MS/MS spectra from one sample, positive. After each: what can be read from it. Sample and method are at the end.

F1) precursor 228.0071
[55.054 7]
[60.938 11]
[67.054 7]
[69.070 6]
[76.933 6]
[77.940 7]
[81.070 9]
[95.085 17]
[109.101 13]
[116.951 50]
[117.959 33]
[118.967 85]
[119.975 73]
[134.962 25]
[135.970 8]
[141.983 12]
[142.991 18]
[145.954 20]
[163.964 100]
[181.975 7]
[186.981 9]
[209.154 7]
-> Likely inorganic or metal-containing ion. Confidence 0.80. Retention 7.4 min.

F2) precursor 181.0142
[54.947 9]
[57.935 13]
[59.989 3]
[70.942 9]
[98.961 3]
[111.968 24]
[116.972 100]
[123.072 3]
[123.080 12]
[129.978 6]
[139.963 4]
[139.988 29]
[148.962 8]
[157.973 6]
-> Likely inorganic or metal-containing ion. Confidence 0.80. Retention 7.5 min.

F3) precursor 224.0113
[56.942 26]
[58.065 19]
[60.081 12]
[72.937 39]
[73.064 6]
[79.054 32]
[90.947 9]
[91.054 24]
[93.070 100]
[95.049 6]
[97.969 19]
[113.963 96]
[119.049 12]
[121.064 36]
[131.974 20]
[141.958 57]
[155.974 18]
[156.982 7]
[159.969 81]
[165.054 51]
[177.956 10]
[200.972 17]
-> Likely inorganic or metal-containing ion. Confidence 0.80. Retention 7.5 min.

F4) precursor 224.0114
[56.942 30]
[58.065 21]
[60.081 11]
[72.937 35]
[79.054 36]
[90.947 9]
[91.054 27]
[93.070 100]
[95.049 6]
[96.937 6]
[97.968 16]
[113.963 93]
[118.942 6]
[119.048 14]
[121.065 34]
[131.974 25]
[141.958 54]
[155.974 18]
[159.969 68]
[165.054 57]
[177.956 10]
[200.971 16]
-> Likely inorganic or metal-containing ion. Confidence 0.80. Retention 7.5 min.

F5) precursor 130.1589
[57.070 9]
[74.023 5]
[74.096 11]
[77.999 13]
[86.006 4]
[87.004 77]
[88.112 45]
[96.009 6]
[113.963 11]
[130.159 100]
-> Composition C8H20N+; not identified further. May be an in-source fragment. Retention 7.5 min.

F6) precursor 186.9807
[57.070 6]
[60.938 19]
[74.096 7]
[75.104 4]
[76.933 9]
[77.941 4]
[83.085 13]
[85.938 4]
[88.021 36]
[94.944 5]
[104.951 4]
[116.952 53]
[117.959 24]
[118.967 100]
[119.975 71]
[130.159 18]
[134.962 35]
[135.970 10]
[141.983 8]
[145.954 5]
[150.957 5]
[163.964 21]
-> Likely inorganic or metal-containing ion. Confidence 0.80. Retention 7.4 min.

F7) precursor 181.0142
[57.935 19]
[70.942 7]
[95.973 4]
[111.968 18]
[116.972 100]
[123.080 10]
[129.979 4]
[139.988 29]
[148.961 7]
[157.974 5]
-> Likely inorganic or metal-containing ion. Confidence 0.80. Retention 7.4 min.

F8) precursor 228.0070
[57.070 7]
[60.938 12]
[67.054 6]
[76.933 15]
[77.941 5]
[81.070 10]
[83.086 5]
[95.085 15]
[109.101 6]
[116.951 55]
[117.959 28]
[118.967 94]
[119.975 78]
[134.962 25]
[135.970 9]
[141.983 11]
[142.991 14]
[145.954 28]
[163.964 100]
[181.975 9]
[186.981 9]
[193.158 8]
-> Likely inorganic or metal-containing ion. Confidence 0.80. Retention 7.5 min.

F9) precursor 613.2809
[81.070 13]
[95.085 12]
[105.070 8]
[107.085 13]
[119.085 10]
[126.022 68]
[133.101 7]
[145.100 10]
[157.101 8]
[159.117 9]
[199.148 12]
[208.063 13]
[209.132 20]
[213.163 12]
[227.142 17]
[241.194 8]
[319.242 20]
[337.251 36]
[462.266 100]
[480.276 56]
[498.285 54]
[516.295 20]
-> [M+NH4]+ of C26H45NO10S2; a weak lead is 3-Sulfocholyltaurine, CC(CCC(=O)NCCS(=O)(=O)O)C1CCC2C3C(O)CC4CC(OS(=O)(=O)O)CCC4(C)C3CC(O)C12C or something close to it. Class: Steroids and steroid derivatives. Confidence 0.52. Retention 7.5 min.
Peaks: 81.070 = C6H9+ | 95.085 = C7H11+ | 105.070 = C8H9+ | 107.085 = C8H11+ | 119.085 = C9H11+ | 126.022 = C2H8NO3S+ | 133.101 = C10H13+ | 145.100 = C11H13+ | 157.101 = C12H13+ | 159.117 = C12H15+ | 199.148 = C15H19+ | 213.163 = C16H21+ | 227.142 = C16H19O+
Possible structures for C26H45NO10S2 [M+NH4]+ (probability): 3-Sulfocholyltaurine, CC(CCC(=O)NCCS(=O)(=O)O)C1CCC2C3C(O)CC4CC(OS(=O)(=O)O)CCC4(C)C3CC(O)C12C 26% | CC(CCC(=O)NCCS(=O)(=O)O)C1CCC2C3C(OS(=O)(=O)O)CC4CC(O)CCC4(C)C3CC(O)C12C 16% | not listed 58%

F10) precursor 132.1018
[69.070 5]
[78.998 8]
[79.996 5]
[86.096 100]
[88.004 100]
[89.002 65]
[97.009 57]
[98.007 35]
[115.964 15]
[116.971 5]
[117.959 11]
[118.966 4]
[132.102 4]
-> Likely formula C6H13NO2 ([M+H]+, ion C6H14NO2+). Much of the strong signal is not assigned to this ion. Retention 7.4 min.

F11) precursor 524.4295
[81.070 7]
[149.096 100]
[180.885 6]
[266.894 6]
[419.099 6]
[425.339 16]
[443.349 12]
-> Composition C31H58NO5+; not identified further. A better scan would help confirm this. Confidence 0.91. Retention 7.4 min.
Peaks: 81.070 = C6H9+ | 149.096 = C10H13O+ | 425.339 = C29H45O2+ (C2H13NO3 lost) | 443.349 = C29H47O3+ (C2H11NO2 lost)

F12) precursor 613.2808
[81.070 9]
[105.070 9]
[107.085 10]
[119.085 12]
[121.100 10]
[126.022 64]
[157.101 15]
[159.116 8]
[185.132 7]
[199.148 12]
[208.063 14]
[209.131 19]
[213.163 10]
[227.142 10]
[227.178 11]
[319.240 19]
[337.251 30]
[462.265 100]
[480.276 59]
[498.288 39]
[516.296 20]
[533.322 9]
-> [M+NH4]+ of C26H45NO10S2; a weak lead is 3-Sulfocholyltaurine, CC(CCC(=O)NCCS(=O)(=O)O)C1CCC2C3C(O)CC4CC(OS(=O)(=O)O)CCC4(C)C3CC(O)C12C or something close to it. Class: Steroids and steroid derivatives. Confidence 0.52. Retention 7.4 min.
Peaks: 81.070 = C6H9+ | 105.070 = C8H9+ | 107.085 = C8H11+ | 119.085 = C9H11+ | 121.100 = C9H13+ | 126.022 = C2H8NO3S+ | 157.101 = C12H13+ | 159.116 = C12H15+ | 185.132 = C14H17+ | 199.148 = C15H19+ | 213.163 = C16H21+ | 516.296 = C26H46NO7S+ (H3NO3S lost) | 533.322 = C26H49N2O7S+ (SO3 lost)
Possible structures for C26H45NO10S2 [M+NH4]+ (probability): 3-Sulfocholyltaurine, CC(CCC(=O)NCCS(=O)(=O)O)C1CCC2C3C(O)CC4CC(OS(=O)(=O)O)CCC4(C)C3CC(O)C12C 26% | CC(CCC(=O)NCCS(=O)(=O)O)C1CCC2C3C(OS(=O)(=O)O)CC4CC(O)CCC4(C)C3CC(O)C12C 16% | not listed 58%

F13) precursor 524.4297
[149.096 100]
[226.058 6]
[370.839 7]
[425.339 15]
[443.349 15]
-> Composition C31H58NO5+; not identified further. A better scan would help confirm this. Confidence 0.90. Retention 7.5 min.
Peaks: 149.096 = C10H13O+ | 425.339 = C29H45O2+ (C2H13NO3 lost) | 443.349 = C29H47O3+ (C2H11NO2 lost)

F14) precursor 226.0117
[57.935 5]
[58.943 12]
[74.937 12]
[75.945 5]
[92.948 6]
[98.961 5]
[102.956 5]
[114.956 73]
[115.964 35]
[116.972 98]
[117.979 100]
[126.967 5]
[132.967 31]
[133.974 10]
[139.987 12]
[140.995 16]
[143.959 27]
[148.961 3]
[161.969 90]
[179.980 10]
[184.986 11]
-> Likely inorganic or metal-containing ion. Confidence 0.80. Retention 7.5 min.

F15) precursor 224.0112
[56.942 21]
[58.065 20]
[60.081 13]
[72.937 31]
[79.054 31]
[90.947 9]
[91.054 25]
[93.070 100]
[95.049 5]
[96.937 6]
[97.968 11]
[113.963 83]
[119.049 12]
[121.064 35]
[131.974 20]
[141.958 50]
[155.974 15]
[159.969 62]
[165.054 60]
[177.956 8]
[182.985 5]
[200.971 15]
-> Likely inorganic or metal-containing ion. Confidence 0.80. Retention 7.4 min.

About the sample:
Source: Mus musculus
Instrument: Q Exactive
Project: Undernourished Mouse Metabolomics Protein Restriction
